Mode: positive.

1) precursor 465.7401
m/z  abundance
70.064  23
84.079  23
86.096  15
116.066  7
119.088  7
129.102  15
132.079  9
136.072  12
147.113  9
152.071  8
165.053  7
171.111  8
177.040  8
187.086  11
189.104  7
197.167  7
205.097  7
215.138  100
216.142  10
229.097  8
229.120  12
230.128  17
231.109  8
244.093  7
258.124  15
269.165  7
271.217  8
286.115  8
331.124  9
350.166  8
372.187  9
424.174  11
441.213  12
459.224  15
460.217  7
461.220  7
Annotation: Fragments with one fitting formula: 132.079 C9H10N+, 129.102 C6H13N2O+, 86.096 C5H12N+, 84.079 C5H10N+, 70.064 C4H8N+. Elutes at 2.9 min.

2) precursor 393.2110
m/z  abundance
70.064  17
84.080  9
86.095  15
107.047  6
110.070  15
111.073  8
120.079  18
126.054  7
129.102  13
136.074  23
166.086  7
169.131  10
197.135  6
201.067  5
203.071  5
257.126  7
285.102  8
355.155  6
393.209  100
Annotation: Fragments with one fitting formula: 126.054 C6H8NO2+, 120.079 C8H10N+, 86.095 C5H12N+, 84.080 C5H10N+, 70.064 C4H8N+. Elutes at 2.9 min.

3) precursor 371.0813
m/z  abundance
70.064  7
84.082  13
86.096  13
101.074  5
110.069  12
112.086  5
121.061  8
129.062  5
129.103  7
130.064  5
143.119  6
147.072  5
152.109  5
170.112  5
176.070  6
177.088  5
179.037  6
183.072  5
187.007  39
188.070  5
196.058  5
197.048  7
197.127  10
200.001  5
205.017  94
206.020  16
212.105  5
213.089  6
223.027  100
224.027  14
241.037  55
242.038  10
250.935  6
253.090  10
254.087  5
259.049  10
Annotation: Fragments with one fitting formula: 130.064 C9H8N+, 86.096 C5H12N+, 70.064 C4H8N+. Elutes at 2.9 min.

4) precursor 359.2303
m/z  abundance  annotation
69.068  7
70.065  21  C4H8N+
72.078  16
86.095  98  C5H12N+
98.023  11  C4H4NO2+
116.070  17  C5H10NO2+
120.079  35  C8H10N+
121.084  7
129.101  11  C6H13N2O+
132.101  32  C6H14NO2+
133.062  7
133.103  7
138.091  17  C8H12NO+
141.102  17  C7H13N2O+
155.116  31  C8H15N2O+
156.120  8
160.099  6
166.083  12
180.102  14
183.110  48  C9H15N2O2+
184.114  7
185.092  10  C11H11N3+•
188.068  12
200.138  100  C9H18N3O2+
201.122  54  C9H17N2O3+
213.120  19  C10H17N2O3+
217.134  9
228.134  9
229.154  10  C11H21N2O3+
245.182  14  C12H25N2O3+
247.129  26
255.167  9  C13H23N2O3+
263.130  11
279.166  11  C15H23N2O3+
280.171  6
299.171  7
Annotation: [M+H]+ of C16H30N4O5; a weak lead is Asn-Leu-Ile, CCC(C)C(NC(=O)C(CC(C)C)NC(=O)C(N)CC(N)=O)C(=O)O or something close to it. Likely class: Polypeptides. (p = 0.52). Elutes at 3.0 min.

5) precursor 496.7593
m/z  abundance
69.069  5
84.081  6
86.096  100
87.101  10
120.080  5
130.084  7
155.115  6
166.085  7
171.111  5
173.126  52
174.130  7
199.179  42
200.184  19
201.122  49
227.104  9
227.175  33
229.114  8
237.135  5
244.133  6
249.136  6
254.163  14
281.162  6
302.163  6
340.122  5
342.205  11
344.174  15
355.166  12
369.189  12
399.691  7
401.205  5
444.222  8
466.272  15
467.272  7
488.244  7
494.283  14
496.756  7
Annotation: Fragments with one fitting formula: 120.080 C8H10N+, 86.096 C5H12N+, 84.081 C5H10N+, 69.069 C5H9+. Elutes at 3.0 min.

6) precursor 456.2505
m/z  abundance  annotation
70.065  9  C4H8N+
84.081  9  C5H10N+
86.095  17  C5H12N+
117.102  6  C5H13N2O+
120.081  19
123.043  6  C7H7O2+
129.102  8  C6H13N2O+
130.060  7  C4H8N3O2+
130.108  6
131.114  9
136.075  13  C8H10NO+
144.100  9  C7H14NO2+
163.040  31
164.045  6
180.104  5
187.142  9  C9H19N2O2+
197.065  6
200.158  6
201.121  8  C9H17N2O3+
205.127  6
206.116  100  C12H16NO2+
207.116  8
217.153  6  C10H21N2O3+
220.135  7
236.126  15  C13H18NO3+
242.149  9  C11H20N3O3+
243.122  6  C12H19O5+
265.114  7
265.152  7  C14H21N2O3+
277.191  10  C21H25+
282.077  6
294.160  5
294.213  29
368.172  6  C24H22N3O+
433.720  5
441.237  18
Annotation: Likely formula C25H33N3O5 ([M+H]+, ion C25H34N3O5+). (p = 0.84). Elutes at 3.0 min.
Candidates for C25H33N3O5 [M+H]+, with the chance of each: O=C(C=Cc1ccc(O)c(O)c1)NCCCNCCCCNC(=O)CCc1ccc(O)cc1 (in silico) (0.10); O=C(C=Cc1ccc(O)c(O)c1)NCCCCNCCCNC(=O)CCc1ccc(O)cc1 (in silico) (0.07); none of these (0.83)

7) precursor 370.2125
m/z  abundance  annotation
70.065  10  C4H8N+
72.080  5  C4H10N+
84.081  12
86.094  19
107.050  5
116.072  5
120.079  100  C8H10N+
129.102  34  C6H13N2O+
130.087  10
132.101  7  C6H14NO2+
141.103  7
147.114  6
156.077  7
163.038  13  C9H7O3+
172.151  6
177.054  6  C10H9O3+
180.102  9
193.099  6
197.125  14  C8H15N5O+•
198.078  5
201.125  11
207.152  5
213.051  5
224.136  5
232.941  5
233.165  13
234.123  17
237.122  6  C12H17N2O3+
242.154  8
242.186  6
243.190  5
244.132  9
246.076  7
262.141  5
317.113  5
327.202  5  C15H27N4O4+
Annotation: Tentative composition C16H28N5O5+. The call may need more than this one scan. (p = 0.58). Elutes at 3.0 min.

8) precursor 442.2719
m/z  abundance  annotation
72.080  12  C4H10N+
100.075  2
107.048  20  C7H7O+
108.051  2
112.111  3
149.058  6  C9H9O2+
205.132  18  C12H17N2O+
206.117  100  C12H16NO2+
207.120  16
220.132  7  C13H18NO2+
221.136  1
223.143  3
276.205  7  C16H26N3O+
277.190  9  C16H25N2O2+
278.194  2
294.218  5  C21H28N+
295.218  1
425.242  4  C25H33N2O4+
442.269  12  precursor
Annotation: Likely formula C25H35N3O4 ([M+H]+, ion C25H36N3O4+). Likely class: Phenols. (p = 0.87). Elutes at 3.1 min.
Candidates for C25H35N3O4 [M+H]+, with the chance of each: NCCCCN(CCCNC(=O)CCc1ccc(O)cc1)C(=O)CCc1ccc(O)cc1 (in silico) (0.11); O=C(CCc1ccc(O)cc1)NCCCCNCCCNC(=O)CCc1ccc(O)cc1 (in silico) (0.05); none of these (0.84)

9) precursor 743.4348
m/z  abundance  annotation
86.095  5  C5H12N+
169.093  4
197.130  2
215.137  3
229.124  3
230.112  4
248.124  24  C10H14N7O+
249.125  3
252.133  7
270.144  23
271.149  3
296.161  5
301.148  6
310.212  9
312.192  3
319.160  4
320.162  2
328.221  4
383.228  6
398.200  14
399.201  4
416.213  100
417.215  28
418.218  3
466.262  3
468.316  3
478.304  2
484.274  3
496.310  5
529.297  15
530.300  6
561.343  3
579.348  5
597.376  5  C25H53N6O10+
643.994  3
743.431  25  precursor
Annotation: Likely formula C33H58N8O11 ([M+H]+, ion C33H59N8O11+). (p = 0.84). Elutes at 3.1 min.

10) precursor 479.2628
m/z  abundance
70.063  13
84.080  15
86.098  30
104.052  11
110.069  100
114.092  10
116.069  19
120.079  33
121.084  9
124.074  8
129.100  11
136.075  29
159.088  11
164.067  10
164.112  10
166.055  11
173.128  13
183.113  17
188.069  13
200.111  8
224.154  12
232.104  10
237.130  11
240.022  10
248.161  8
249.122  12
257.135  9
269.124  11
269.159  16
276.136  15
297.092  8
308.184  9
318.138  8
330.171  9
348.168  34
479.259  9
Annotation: Fragments with one fitting formula: 120.079 C8H10N+, 116.069 C5H10NO2+, 84.080 C5H10N+. Elutes at 3.2 min.

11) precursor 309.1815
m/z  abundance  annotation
70.064  13  C4H8N+
84.079  9
86.096  18  C5H12N+
91.053  30  C7H7+
92.056  6
109.065  8  C7H9O+
110.069  6
119.049  25  C8H7O+
120.080  100  C8H10N+
132.994  38
134.003  15
136.075  42  C8H10NO+
139.037  7  C7H7O3+
144.081  7
151.007  10
152.016  7
160.992  7
161.994  6
164.114  5
170.022  6
175.005  10
179.979  6
180.009  6
181.021  12
187.028  11
188.035  7
193.017  7
197.006  9
211.025  8
227.052  5
229.034  15
244.070  5
Annotation: [M+H]+ of C16H24N2O4; a weak lead is Bestatin, CC(C)CC(NC(=O)C(O)C(N)Cc1ccccc1)C(=O)O or something close to it. (p = 0.58). Elutes at 3.2 min.
Candidates for C16H24N2O4 [M+H]+, with the chance of each: Bestatin, CC(C)CC(NC(=O)C(O)C(N)Cc1ccccc1)C(=O)O (0.38); none of these (0.62)

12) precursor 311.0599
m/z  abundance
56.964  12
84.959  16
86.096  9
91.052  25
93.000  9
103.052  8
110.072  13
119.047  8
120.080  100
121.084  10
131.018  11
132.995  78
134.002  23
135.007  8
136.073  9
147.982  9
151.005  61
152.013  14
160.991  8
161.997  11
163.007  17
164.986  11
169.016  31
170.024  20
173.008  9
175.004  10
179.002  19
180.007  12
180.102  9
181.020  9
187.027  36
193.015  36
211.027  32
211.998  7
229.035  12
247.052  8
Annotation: Likely calcium adduct ion: CaC13H18NO3Cl+. (p = 0.50). Elutes at 3.2 min.

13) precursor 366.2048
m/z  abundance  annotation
87.054  9  C3H7N2O+
103.055  4
110.071  8
117.069  6  C9H9+
120.080  100  C8H10N+
121.082  7
129.050  4
130.065  5
130.087  7
136.065  4
144.077  4
162.090  31  C10H12NO+
164.072  4
182.080  4  C9H12NO3+
207.111  20  C11H15N2O2+
208.116  6
233.139  4
236.138  5  C12H18N3O2+
304.130  5
324.179  4  C17H26NO5+
Annotation: Likely formula C18H27N3O5 ([M+H]+, ion C18H28N3O5+). Likely class: Polypeptides. (p = 0.96). Elutes at 3.3 min.
Candidates for C18H27N3O5 [M+H]+, with the chance of each: Ser-Phe-Leu, CC(C)CC(NC(=O)C(Cc1ccccc1)NC(=O)C(N)CO)C(=O)O (0.23); Ser-Phe-Ile, CCC(C)C(NC(=O)C(Cc1ccccc1)NC(=O)C(N)CO)C(=O)O (0.15); none of these (0.62)

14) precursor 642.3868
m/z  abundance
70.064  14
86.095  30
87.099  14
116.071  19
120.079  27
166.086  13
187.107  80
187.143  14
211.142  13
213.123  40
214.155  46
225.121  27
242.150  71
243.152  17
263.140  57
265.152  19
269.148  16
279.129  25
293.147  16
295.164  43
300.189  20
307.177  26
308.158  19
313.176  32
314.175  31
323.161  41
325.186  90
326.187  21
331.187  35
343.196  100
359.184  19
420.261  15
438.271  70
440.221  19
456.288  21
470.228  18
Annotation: Fragments with one fitting formula: 120.079 C8H10N+, 86.095 C5H12N+, 70.064 C4H8N+. Elutes at 3.3 min.

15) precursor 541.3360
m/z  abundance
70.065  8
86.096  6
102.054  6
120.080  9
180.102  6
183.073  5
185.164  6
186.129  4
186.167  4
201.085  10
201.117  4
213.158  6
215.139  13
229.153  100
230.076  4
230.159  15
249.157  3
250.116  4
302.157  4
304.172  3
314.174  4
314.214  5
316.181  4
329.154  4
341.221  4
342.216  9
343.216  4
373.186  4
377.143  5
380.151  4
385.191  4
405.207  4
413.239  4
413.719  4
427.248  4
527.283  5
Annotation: Fragments with one fitting formula: 120.080 C8H10N+, 102.054 C4H8NO2+, 86.096 C5H12N+, 70.065 C4H8N+. Elutes at 3.4 min.

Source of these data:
Source: Homo sapiens
MS platform: maXis
Study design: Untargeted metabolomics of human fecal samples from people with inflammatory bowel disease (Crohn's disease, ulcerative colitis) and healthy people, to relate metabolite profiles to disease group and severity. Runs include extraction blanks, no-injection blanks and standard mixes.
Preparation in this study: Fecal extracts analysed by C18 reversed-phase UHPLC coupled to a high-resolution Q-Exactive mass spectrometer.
Clinical group: Crohn's disease
Material: feces
Study: IBD Severity Part 2 Human Samples
Keywords: Human, IBD, Fecal, Serum
